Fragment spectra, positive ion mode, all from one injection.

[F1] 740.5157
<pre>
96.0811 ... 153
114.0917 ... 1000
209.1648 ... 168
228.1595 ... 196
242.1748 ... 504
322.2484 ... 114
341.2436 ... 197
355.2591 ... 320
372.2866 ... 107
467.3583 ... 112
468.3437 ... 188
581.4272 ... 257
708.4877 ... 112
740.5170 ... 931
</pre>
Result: [M+H]+ of C38H69N5O9; a weak lead is COC(=O)CCCCCNC(=O)CCCCCNC(=O)CCCCCNC(=O)CCCCCNC(=O)CCCCCNC(=O)CCCCC(=O)OC or something close to it. Likely class: Fatty Acyls. Retention 388 s.
Peaks: 740.5170 C38H70N5O9+ (precursor) | 581.4272 C31H57N4O6+ loss of C7H13NO3 | 468.3437 C25H46N3O5+ | 467.3583 C24H51O8+ | 372.2866 C19H38N3O4+ | 355.2591 C19H35N2O4+ | 341.2436 C18H33N2O4+ | 242.1748 C13H24NO3+ | 228.1595 C12H22NO3+ | 209.1648 C12H21N2O+ | 114.0917 C6H12NO+ | 96.0811 C6H10N+
Candidates for C38H69N5O9 [M+H]+, with the chance of each: COC(=O)CCCCCNC(=O)CCCCCNC(=O)CCCCCNC(=O)CCCCCNC(=O)CCCCCNC(=O)CCCCC(=O)OC 41% | something else 59%

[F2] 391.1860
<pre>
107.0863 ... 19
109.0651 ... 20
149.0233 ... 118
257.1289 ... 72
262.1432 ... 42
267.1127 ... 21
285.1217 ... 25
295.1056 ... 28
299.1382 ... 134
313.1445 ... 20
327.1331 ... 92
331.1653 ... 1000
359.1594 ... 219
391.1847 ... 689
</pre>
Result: Losses from the precursor: C2H4O2 to 331.1653. Low-mass fragments fit 149.0233 C8H5O3+. No confident formula. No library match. Retention 405 s.

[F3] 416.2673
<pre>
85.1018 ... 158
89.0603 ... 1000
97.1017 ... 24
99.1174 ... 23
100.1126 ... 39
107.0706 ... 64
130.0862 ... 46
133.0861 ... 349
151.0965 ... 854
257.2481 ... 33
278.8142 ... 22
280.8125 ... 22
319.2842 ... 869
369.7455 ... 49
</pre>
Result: [M+NH4]+ of C18H38O7S; a weak lead is 2-[2-(2-dodecoxyethoxy)ethoxy]ethyl hydrogen sulfate, CCCCCCCCCCCCOCCOCCOCCOS(=O)(=O)O or something close to it. Likely class: Organic sulfuric acids and derivatives. Retention 422 s.
Peaks: 319.2842 C18H39O4+ loss of H3NO3S | 151.0965 C6H15O4+ | 133.0861 C6H13O3+ | 107.0706 C4H11O3+ | 89.0603 C4H9O2+ | 85.1018 C6H13+
Candidates for C18H38O7S [M+NH4]+, with the chance of each: 2-[2-(2-dodecoxyethoxy)ethoxy]ethyl hydrogen sulfate, CCCCCCCCCCCCOCCOCCOCCOS(=O)(=O)O 70% | something else 30%

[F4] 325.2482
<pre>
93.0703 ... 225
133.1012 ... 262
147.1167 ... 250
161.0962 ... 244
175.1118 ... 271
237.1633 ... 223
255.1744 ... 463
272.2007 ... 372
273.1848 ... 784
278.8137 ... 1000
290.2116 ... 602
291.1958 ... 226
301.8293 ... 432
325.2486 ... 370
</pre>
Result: Best ion formula, uncertain: C18H33N2O3+. The call may need more than this one scan. Retention 396 s.
Peaks: 325.2486 C18H33N2O3+ (precursor) | 290.2116 C18H28NO2+ loss of H2O + NH3 | 272.2007 C18H26NO+ loss of 2 H2O + NH3 | 175.1118 C12H15O+ loss of C6H18N2O2 | 161.0962 C11H13O+ loss of C7H20N2O2 | 147.1167 C11H15+ loss of C7H18N2O3 | 133.1012 C10H13+ loss of C8H20N2O3 | 93.0703 C7H9+

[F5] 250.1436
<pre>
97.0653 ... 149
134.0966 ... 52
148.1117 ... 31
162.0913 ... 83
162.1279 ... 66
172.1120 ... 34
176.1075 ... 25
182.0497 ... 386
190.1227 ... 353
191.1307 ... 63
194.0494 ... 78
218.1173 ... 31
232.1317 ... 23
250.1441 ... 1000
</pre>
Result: The ion is C14H20NO3+. Retention 401 s.
Peaks: 250.1441 C14H20NO3+ (precursor) | 218.1173 C13H16NO2+ loss of CH4O | 191.1307 C12H17NO+• | 190.1227 C12H16NO+ loss of C2H4O2 | 176.1075 C11H14NO+ loss of C3H6O2 | 172.1120 C12H14N+ loss of C2H6O3 | 162.1279 C11H16N+ loss of C3H4O3 | 162.0913 C10H12NO+ loss of C4H8O2 | 148.1117 C10H14N+ loss of C4H6O3 | 134.0966 C9H12N+ loss of C5H8O3 | 97.0653 C6H9O+ loss of C8H11NO2

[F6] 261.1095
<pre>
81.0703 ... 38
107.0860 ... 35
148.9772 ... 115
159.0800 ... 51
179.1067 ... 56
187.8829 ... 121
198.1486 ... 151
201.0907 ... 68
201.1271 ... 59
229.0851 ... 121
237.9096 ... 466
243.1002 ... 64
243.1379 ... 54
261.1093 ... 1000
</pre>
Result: C13H18NaO4+; most likely C13H18O4 as [M+Na]+. No structure assigned. Retention 422 s.

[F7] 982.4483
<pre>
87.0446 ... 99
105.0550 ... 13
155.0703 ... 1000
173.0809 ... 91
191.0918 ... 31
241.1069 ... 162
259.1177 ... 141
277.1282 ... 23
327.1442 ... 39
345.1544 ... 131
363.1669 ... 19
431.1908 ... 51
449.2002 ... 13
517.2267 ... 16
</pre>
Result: C44H72NO23+; most likely C44H68O23 as [M+NH4]+. No structure assigned. Retention 377 s.
Peaks: 431.1908 C20H31O10+ | 345.1544 C16H25O8+ | 259.1177 C12H19O6+ | 241.1069 C12H17O5+ | 173.0809 C8H13O4+ | 155.0703 C8H11O3+ | 87.0446 C4H7O2+
Candidates for C44H68O23 [M+NH4]+, with the chance of each: CC(O)CC(=O)OC(C)CC(=O)OC(C)CC(=O)OC(C)CC(=O)OC(C)CC(=O)OC(C)CC(=O)OC(C)CC(=O)OC(C)CC(=O)OC(C)CC(=O)OC(C)CC(=O)OC(C)CC(=O)O (in silico) 20% | something else 80%

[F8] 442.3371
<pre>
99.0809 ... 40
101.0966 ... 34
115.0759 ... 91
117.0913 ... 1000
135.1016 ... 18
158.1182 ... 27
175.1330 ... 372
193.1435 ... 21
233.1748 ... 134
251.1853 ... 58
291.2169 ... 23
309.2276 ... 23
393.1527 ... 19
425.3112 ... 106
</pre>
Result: Likely PPG (7), CC(O)COC(C)COC(C)COC(C)COC(C)COC(C)COC(C)CO (C21H44O8, [M+NH4]+). Likely class: Organooxygen compounds. Retention 402 s.
Peaks: 425.3112 C21H45O8+ loss of NH3 | 251.1853 C12H27O5+ loss of C9H21NO3 | 233.1748 C12H25O4+ | 175.1330 C9H19O3+ | 117.0913 C6H13O2+ | 115.0759 C6H11O2+
Candidates for C21H44O8 [M+NH4]+, with the chance of each: PPG (7), CC(O)COC(C)COC(C)COC(C)COC(C)COC(C)COC(C)CO 75% | CC(O)COCC(C)OCC(C)OCC(C)OCC(C)OCC(C)OCC(C)O 4% | something else 21%

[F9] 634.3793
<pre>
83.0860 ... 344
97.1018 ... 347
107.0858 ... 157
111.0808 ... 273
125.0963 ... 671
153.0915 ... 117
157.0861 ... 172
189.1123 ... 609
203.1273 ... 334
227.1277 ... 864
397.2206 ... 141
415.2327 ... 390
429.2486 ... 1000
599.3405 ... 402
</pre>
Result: C31H56NO12+; most likely C31H52O12 as [M+NH4]+. No structure assigned. Retention 391 s.
Peaks: 429.2486 C22H37O8+ | 415.2327 C21H35O8+ | 227.1277 C12H19O4+ | 203.1273 C10H19O4+ | 189.1123 C9H17O4+ | 157.0861 C8H13O3+ | 153.0915 C9H13O2+ | 125.0963 C8H13O+ | 111.0808 C7H11O+ | 107.0858 C8H11+ | 97.1018 C7H13+ | 83.0860 C6H11+

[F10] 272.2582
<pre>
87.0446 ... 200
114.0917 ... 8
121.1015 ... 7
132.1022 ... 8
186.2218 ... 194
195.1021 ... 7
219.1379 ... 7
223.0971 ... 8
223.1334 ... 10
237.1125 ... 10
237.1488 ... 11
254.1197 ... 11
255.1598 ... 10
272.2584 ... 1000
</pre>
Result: [M]+ of C16H34NO2; probably 3-carboxypropyl-decyl-dimethylazanium, CCCCCCCCCC[N+](C)(C)CCCC(=O)O or a near isomer. Likely class: Fatty Acyls. Retention 403 s.
Peaks: 272.2584 C16H34NO2+ (precursor) | 186.2218 C12H28N+ loss of C4H6O2 | 114.0917 C6H12NO+ loss of C10H22O | 87.0446 C4H7O2+ loss of C12H27N
Candidates for C16H34NO2 [M]+, with the chance of each: 3-carboxypropyl-decyl-dimethylazanium, CCCCCCCCCC[N+](C)(C)CCCC(=O)O 75% | something else 25%

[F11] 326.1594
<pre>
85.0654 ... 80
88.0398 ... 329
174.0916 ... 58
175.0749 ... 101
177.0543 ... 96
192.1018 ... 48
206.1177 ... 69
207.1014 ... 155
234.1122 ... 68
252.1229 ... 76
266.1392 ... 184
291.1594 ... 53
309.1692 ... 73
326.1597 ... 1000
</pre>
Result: C16H24NO6+; most likely C16H23NO6 as [M+H]+. No structure assigned. Likely class: Carboxylic acids and derivatives. Retention 425 s.
Peaks: 326.1597 C16H24NO6+ (precursor) | 266.1392 C14H20NO4+ loss of C2H4O2 | 252.1229 C13H18NO4+ loss of C3H6O2 | 234.1122 C13H16NO3+ loss of C3H8O3 | 207.1014 C12H15O3+ loss of C4H9NO3 | 206.1177 C12H16NO2+ loss of C4H8O4 | 192.1018 C11H14NO2+ loss of C5H10O4 | 177.0543 C10H9O3+ loss of C6H15NO3 | 175.0749 C11H11O2+ loss of C5H13NO4 | 174.0916 C11H12NO+ loss of C5H12O5 | 88.0398 C3H6NO2+ | 85.0654 C5H9O+

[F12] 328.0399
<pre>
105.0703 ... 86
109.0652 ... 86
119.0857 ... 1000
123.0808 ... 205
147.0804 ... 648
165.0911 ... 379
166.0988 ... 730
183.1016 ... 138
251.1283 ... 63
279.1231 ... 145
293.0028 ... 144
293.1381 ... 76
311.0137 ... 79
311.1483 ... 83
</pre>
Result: Losses from the precursor: H2O + NH3 to 293.0028. Low-mass fragments fit 123.0808 C8H11O+, 119.0857 C9H11+, 109.0652 C7H9O+, 105.0703 C8H9+. No confident formula. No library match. Retention 395 s.

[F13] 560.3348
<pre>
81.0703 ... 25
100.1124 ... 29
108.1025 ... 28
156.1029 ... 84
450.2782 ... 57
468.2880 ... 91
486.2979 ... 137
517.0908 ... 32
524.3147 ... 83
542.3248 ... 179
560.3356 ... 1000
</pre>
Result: Losses from the precursor: H2O to 542.3248, 2 H2O to 524.3147. Formula candidates: C28H51NO8P+ (75% of fragment height); C33H47NNaO5+ (75% of fragment height). Top candidate: [M+H]+ of C28H50NO8P. If C28H51NO8P+: peaks explained: 542.3248 C28H49NO7P+, 524.3147 C28H47NO6P+, 486.2979 C25H45NO6P+, 468.2880 C25H43NO5P+, 450.2782 C25H41NO4P+, 156.1029 C8H14NO2+, 100.1124 C6H14N+, 81.0703 C6H9+. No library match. Retention 403 s.

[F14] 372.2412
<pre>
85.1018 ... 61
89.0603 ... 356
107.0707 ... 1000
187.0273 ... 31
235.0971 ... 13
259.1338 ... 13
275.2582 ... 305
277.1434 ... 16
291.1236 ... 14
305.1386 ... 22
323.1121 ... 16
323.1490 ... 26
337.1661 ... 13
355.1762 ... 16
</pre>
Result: [M+NH4]+ of C16H34O6S; probably 2-(2-dodecoxyethoxy)ethyl hydrogen sulfate, CCCCCCCCCCCCOCCOCCOS(=O)(=O)O or a near isomer. Likely class: Organic sulfuric acids and derivatives. Retention 415 s.
Peaks: 275.2582 C16H35O3+ loss of H3NO3S | 107.0707 C4H11O3+ | 89.0603 C4H9O2+ | 85.1018 C6H13+
Candidates for C16H34O6S [M+NH4]+, with the chance of each: 2-(2-dodecoxyethoxy)ethyl hydrogen sulfate, CCCCCCCCCCCCOCCOCCOS(=O)(=O)O 73% | something else 27%

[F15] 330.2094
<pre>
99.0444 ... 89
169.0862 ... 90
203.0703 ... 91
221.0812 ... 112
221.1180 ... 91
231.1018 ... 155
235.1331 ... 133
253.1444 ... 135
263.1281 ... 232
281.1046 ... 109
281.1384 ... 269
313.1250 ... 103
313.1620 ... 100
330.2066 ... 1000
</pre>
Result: Low-mass fragments fit 99.0444 C5H7O2+. No confident formula. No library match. Retention 407 s.

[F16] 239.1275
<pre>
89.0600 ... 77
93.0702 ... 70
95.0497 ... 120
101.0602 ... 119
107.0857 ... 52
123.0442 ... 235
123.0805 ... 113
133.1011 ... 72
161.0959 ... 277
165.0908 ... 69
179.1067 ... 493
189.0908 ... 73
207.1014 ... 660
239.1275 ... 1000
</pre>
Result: C13H19O4+; most likely C13H18O4 as [M+H]+. No structure assigned. Retention 397 s.
Peaks: 239.1275 C13H19O4+ (precursor) | 207.1014 C12H15O3+ loss of CH4O | 189.0908 C12H13O2+ loss of CH6O2 | 179.1067 C11H15O2+ loss of C2H4O2 | 165.0908 C10H13O2+ loss of C3H6O2 | 161.0959 C11H13O+ loss of C2H6O3 | 133.1011 C10H13+ loss of C3H6O4 | 123.0805 C8H11O+ loss of C5H8O3 | 123.0442 C7H7O2+ loss of C6H12O2 | 107.0857 C8H11+ loss of C5H8O4 | 101.0602 C5H9O2+ loss of C8H10O2 | 95.0497 C6H7O+ loss of C7H12O3 | 93.0702 C7H9+ loss of C6H10O4 | 89.0600 C4H9O2+ loss of C9H10O2

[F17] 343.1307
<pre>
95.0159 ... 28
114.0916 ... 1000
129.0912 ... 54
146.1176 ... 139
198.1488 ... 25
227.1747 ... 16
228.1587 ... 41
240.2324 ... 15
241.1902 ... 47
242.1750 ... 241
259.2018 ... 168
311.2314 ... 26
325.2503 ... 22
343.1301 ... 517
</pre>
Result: Low-mass fragments fit 146.1176 C7H16NO2+, 129.0912 C7H13O2+, 114.0916 C6H12NO+. No confident formula. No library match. Retention 389 s.

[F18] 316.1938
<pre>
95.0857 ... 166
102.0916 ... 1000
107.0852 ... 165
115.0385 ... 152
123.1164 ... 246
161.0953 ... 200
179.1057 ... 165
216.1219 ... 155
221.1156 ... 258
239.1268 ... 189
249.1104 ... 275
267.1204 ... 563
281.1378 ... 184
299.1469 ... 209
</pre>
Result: Low-mass fragments fit 102.0916 C5H12NO+, 95.0857 C7H11+. No confident formula. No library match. Retention 383 s.

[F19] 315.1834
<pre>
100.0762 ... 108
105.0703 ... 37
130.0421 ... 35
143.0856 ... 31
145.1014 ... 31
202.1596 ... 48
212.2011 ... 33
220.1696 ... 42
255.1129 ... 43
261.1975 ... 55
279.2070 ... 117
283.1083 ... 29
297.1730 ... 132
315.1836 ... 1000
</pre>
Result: Losses from the precursor: H2O to 297.1730, HCl to 279.2070. Low-mass fragments fit 145.1014 C11H13+, 143.0856 C11H11+, 105.0703 C8H9+, 100.0762 C5H10NO+. Formula candidates: C16H28ClN2O2+ (87% of fragment height). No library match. Retention 414 s.

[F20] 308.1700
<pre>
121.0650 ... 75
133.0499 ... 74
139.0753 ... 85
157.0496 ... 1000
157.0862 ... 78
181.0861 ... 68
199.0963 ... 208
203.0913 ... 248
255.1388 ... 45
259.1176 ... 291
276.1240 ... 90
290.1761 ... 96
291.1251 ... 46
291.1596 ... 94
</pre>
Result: Best ion formula, uncertain: C13H26NO7+. The call may need more than this one scan. Retention 392 s.
Peaks: 259.1176 C12H19O6+ loss of CH7NO | 203.0913 C9H15O5+ loss of C4H11NO2 | 199.0963 C10H15O4+ loss of C3H11NO3 | 181.0861 C10H13O3+ loss of C3H13NO4 | 157.0862 C8H13O3+ loss of C5H13NO4 | 157.0496 C7H9O4+ loss of C6H17NO3 | 139.0753 C8H11O2+ loss of C5H15NO5 | 133.0499 C5H9O4+ loss of C8H17NO3 | 121.0650 C8H9O+ loss of C5H17NO6
Candidates for C13H22O7 [M+NH4]+, with the chance of each: COC(=O)CC(C)OC(=O)CC(C)OC(=O)CC(C)O 27% | something else 73%

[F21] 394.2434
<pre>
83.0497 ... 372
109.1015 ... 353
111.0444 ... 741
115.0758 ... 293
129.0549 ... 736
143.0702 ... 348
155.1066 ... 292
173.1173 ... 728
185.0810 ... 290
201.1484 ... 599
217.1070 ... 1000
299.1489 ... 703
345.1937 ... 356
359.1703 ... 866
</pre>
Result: C18H36NO8+; most likely C18H32O8 as [M+NH4]+. No structure assigned. Retention 424 s.
Peaks: 299.1489 C15H23O6+ loss of C3H13NO2 | 217.1070 C10H17O5+ loss of C8H19NO3 | 201.1484 C11H21O3+ loss of C7H15NO5 | 185.0810 C9H13O4+ | 173.1173 C9H17O3+ | 155.1066 C9H15O2+ | 143.0702 C7H11O3+ | 129.0549 C6H9O3+ | 115.0758 C6H11O2+ | 111.0444 C6H7O2+ | 109.1015 C8H13+ | 83.0497 C5H7O+

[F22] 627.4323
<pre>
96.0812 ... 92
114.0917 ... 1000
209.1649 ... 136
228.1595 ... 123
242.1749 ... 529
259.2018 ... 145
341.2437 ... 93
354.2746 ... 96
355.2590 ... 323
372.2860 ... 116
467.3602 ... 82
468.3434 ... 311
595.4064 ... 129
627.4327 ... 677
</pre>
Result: Tentatively COC(=O)CCCCCNC(=O)CCCCCNC(=O)CCCCCNC(=O)CCCCCNC(=O)CCCCC(=O)OC (C32H58N4O8, [M+H]+). Likely class: Fatty Acyls. Retention 382 s.
Peaks: 627.4327 C32H59N4O8+ (precursor) | 595.4064 C31H55N4O7+ loss of CH4O | 468.3434 C25H46N3O5+ loss of C7H13NO3 | 372.2860 C19H38N3O4+ | 355.2590 C19H35N2O4+ | 341.2437 C18H33N2O4+ | 259.2018 C13H27N2O3+ | 242.1749 C13H24NO3+ | 228.1595 C12H22NO3+ | 209.1649 C12H21N2O+ | 114.0917 C6H12NO+ | 96.0812 C6H10N+
Candidates for C32H58N4O8 [M+H]+, with the chance of each: COC(=O)CCCCCNC(=O)CCCCCNC(=O)CCCCCNC(=O)CCCCCNC(=O)CCCCC(=O)OC 56% | something else 44%

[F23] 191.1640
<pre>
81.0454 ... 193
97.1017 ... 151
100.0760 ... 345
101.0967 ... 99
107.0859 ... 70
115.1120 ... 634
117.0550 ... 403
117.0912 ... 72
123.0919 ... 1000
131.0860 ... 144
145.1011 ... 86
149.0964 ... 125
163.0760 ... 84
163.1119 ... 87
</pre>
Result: Best ion formula, uncertain: C10H23O3+. The call may need more than this one scan. Retention 388 s.

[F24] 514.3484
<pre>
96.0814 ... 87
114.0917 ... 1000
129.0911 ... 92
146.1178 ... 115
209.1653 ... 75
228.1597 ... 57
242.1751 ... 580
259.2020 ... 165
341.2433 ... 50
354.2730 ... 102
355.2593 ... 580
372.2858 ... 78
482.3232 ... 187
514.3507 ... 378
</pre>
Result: Likely COC(=O)CCCCCNC(=O)CCCCCNC(=O)CCCCCNC(=O)CCCCC(=O)OC (C26H47N3O7, [M+H]+). Likely class: Fatty Acyls. Retention 375 s.
Peaks: 514.3507 C26H48N3O7+ (precursor) | 482.3232 C25H44N3O6+ loss of CH4O | 372.2858 C19H38N3O4+ loss of C7H10O3 | 355.2593 C19H35N2O4+ loss of C7H13NO3 | 341.2433 C18H33N2O4+ loss of C8H15NO3 | 259.2020 C13H27N2O3+ | 242.1751 C13H24NO3+ | 228.1597 C12H22NO3+ | 209.1653 C12H21N2O+ | 146.1178 C7H16NO2+ | 129.0911 C7H13O2+ | 114.0917 C6H12NO+ | 96.0814 C6H10N+
Candidates for C26H47N3O7 [M+H]+, with the chance of each: COC(=O)CCCCCNC(=O)CCCCCNC(=O)CCCCCNC(=O)CCCCC(=O)OC 74% | something else 26%

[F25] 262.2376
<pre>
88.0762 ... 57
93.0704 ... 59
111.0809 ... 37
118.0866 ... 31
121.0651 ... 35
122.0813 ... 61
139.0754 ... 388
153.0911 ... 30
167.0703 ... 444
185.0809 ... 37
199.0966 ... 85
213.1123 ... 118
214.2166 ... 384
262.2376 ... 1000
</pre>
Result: Best ion formula, uncertain: C14H32NO3+. Retention 421 s.

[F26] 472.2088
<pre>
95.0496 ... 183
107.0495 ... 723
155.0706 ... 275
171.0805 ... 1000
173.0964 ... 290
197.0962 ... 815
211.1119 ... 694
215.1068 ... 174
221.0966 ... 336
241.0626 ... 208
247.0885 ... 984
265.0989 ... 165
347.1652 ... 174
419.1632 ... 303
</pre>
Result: Best ion formula, uncertain: C23H35ClNO7+. Retention 419 s.
Peaks: 419.1632 C23H28ClO5+ loss of 2 H2O + NH3 | 347.1652 C20H26ClNO2+• | 265.0989 C15H18ClO2+ | 247.0885 C15H16ClO+ | 241.0626 C12H14ClO3+ | 221.0966 C16H13O+ | 215.1068 C14H15O2+ | 211.1119 C15H15O+ | 197.0962 C14H13O+ | 173.0964 C12H13O+ | 171.0805 C12H11O+ | 155.0706 C8H11O3+ | 107.0495 C7H7O+ | 95.0496 C6H7O+

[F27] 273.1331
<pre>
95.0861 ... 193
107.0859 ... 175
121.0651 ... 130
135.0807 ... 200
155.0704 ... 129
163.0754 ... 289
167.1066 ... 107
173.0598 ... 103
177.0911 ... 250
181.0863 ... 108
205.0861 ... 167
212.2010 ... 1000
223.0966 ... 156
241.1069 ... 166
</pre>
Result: C13H21O6+; most likely C13H20O6 as [M+H]+. No structure assigned. Retention 409 s.
Peaks: 241.1069 C12H17O5+ loss of CH4O | 223.0966 C12H15O4+ loss of CH6O2 | 205.0861 C12H13O3+ loss of CH8O3 | 181.0863 C10H13O3+ loss of C3H8O3 | 177.0911 C11H13O2+ loss of C2H8O4 | 173.0598 C11H9O2+ loss of C2H12O4 | 167.1066 C10H15O2+ loss of C3H6O4 | 163.0754 C10H11O2+ loss of C3H10O4 | 155.0704 C8H11O3+ loss of C5H10O3 | 135.0807 C9H11O+ loss of C4H10O5 | 121.0651 C8H9O+ loss of C5H12O5 | 107.0859 C8H11+ loss of C5H10O6 | 95.0861 C7H11+ loss of C6H10O6

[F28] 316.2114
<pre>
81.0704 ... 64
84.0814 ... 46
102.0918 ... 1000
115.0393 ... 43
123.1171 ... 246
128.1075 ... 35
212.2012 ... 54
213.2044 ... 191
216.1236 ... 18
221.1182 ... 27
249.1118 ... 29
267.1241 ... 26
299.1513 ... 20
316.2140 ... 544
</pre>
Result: C16H30NO5+; most likely C16H29NO5 as [M+H]+. No structure assigned. Retention 408 s.
Peaks: 316.2140 C16H30NO5+ (precursor) | 212.2012 C13H26NO+ loss of C3H4O4 | 123.1171 C9H15+ loss of C7H15NO5 | 115.0393 C5H7O3+ | 102.0918 C5H12NO+ | 84.0814 C5H10N+ | 81.0704 C6H9+
Candidates for C16H29NO5 [M+H]+, with the chance of each: COC(=O)CCC(=O)OCCN1C(C)(C)CC(O)CC1(C)C 11% | CC1(C)CC(OC(=O)CCCC(=O)O)CC(C)(C)N1CCO (in silico) 3% | COC(=O)CCC(=O)OC1CC(C)(C)N(CCO)C(C)(C)C1 (in silico) 3% | something else 83%

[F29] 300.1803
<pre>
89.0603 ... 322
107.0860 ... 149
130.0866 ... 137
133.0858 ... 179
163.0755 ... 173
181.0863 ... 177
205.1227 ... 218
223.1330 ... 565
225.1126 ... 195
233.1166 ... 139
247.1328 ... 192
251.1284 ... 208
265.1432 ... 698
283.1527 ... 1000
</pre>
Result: C15H26NO5+; most likely C15H22O5 as [M+NH4]+. No structure assigned. Retention 392 s.
Peaks: 265.1432 C15H21O4+ loss of H2O + NH3 | 251.1284 C14H19O4+ loss of CH7NO | 247.1328 C15H19O3+ loss of 2 H2O + NH3 | 225.1126 C12H17O4+ loss of C3H9NO | 223.1330 C13H19O3+ loss of C2H7NO2 | 205.1227 C13H17O2+ loss of C2H9NO3 | 181.0863 C10H13O3+ loss of C5H13NO2 | 163.0755 C10H11O2+ loss of C5H15NO3 | 133.0858 C6H13O3+ loss of C9H13NO2 | 107.0860 C8H11+ loss of C7H15NO5 | 89.0603 C4H9O2+

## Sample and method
Acquired on: Q Exactive
Study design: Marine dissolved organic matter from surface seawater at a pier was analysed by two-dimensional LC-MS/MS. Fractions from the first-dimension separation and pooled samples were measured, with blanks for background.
This injection: method: basic mobile phase; run type: pooled QC
Project: 2D-DOM I
Keywords: DOM, Metabolomics, Non-targted Metabolomics
